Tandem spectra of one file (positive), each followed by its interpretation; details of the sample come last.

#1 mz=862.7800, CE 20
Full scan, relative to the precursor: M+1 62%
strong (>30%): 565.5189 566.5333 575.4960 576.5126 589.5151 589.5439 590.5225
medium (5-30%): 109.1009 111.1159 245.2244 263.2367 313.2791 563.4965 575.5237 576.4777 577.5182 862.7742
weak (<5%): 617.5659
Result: The ion is C54H104NO6+. This scan alone may not settle the call. Retention time: 9.0 min.

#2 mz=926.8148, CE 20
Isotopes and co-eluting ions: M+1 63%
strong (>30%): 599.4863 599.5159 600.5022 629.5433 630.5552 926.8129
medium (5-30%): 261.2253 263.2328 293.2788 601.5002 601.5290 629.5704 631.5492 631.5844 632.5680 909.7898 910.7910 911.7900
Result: The ion is C59H108NO6+. This scan alone may not settle the call. Retention time: 9.1 min.

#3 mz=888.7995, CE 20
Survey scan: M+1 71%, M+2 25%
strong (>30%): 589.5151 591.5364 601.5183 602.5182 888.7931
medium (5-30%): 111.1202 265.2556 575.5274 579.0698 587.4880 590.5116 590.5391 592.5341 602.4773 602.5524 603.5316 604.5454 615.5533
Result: The ion is C56H106NO6+. Retention time: 9.1 min.

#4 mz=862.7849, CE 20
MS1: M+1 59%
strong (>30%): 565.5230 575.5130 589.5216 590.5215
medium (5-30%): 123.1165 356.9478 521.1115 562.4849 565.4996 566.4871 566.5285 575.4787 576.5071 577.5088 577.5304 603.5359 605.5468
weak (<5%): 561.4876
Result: The ion is C54H104NO6+. This scan alone may not settle the call. Retention time: 9.1 min.

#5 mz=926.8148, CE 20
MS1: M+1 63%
strong (>30%): 599.5081 629.5495 [C41H73O4+] 630.5518 926.8177 [C59H108NO6+ precursor]
medium (5-30%): 261.2214 [C18H29O+] 264.2436 313.1213 597.4877 [C39H65O4+] 599.4765 600.5091 600.5374 [C39H70NO3+] 628.9954 631.5507 [C40H73NO4+•] 631.5781 632.5762 [C41H76O4+•] 909.7870 [C59H105O6+ (NH3 lost)] 910.7844 [C58H104NO6+ (CH4 lost)] 911.8015
Result: The ion is C59H108NO6+. Likely class: Glycerolipids. This scan alone may not settle the call. Retention time: 9.1 min.

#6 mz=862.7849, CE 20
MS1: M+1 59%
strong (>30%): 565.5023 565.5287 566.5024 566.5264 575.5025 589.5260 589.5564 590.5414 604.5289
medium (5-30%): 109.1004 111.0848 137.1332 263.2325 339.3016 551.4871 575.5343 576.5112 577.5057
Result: The ion is C54H104NO6+. Retention time: 9.1 min.

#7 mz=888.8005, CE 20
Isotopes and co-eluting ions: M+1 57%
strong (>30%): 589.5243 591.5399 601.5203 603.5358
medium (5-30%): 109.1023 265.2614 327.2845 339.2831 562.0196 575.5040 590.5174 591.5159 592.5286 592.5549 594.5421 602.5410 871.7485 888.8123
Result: The ion is C56H106NO6+. This scan alone may not settle the call. Retention time: 9.1 min.

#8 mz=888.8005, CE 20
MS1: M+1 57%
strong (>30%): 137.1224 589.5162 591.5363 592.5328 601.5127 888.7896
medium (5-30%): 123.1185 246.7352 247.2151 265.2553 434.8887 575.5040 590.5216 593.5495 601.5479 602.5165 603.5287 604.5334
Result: The ion is C56H106NO6+. This scan alone may not settle the call. Retention time: 9.1 min.

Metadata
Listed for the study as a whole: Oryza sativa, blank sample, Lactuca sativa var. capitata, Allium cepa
Mass spectrometer: Waters Xevo G2 Q-Tof
Sample metadata: biomaterial provider: National BioResource Project; strain: W1866; tissue: caryopsis; organism: Oryza rufipogon
Data set: Food lipidomics for 155 agricultural plant products
